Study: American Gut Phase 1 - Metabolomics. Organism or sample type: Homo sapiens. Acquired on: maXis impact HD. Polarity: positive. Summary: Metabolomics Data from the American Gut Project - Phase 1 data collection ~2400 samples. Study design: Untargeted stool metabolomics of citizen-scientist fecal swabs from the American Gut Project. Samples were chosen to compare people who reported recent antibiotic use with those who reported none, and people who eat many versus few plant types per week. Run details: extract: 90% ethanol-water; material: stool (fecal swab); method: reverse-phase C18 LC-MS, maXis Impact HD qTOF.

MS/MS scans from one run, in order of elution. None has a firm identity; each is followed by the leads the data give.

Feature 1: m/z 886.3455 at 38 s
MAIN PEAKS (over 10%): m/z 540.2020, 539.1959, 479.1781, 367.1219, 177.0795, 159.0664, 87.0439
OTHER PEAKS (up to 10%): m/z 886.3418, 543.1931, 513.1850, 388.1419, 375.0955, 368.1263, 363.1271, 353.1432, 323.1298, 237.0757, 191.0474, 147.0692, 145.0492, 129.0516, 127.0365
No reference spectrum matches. No confident formula. Small ions: 159.0664 C8H7N4+, 145.0492 C6H9O4+, 87.0439 C4H7O2+.

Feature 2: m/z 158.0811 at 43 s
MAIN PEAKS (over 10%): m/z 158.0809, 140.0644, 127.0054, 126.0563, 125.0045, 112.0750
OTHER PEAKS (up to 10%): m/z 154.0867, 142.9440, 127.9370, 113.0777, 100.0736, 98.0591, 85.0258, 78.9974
C7H12NO3+; most likely C7H11NO3 as [M+H]+. No structure assigned.

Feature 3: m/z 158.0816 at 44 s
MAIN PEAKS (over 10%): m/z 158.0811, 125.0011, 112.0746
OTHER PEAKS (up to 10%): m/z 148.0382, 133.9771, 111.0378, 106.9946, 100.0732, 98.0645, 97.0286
Ion formula C7H12NO3+; adduct and structure open. A better scan would help confirm this.
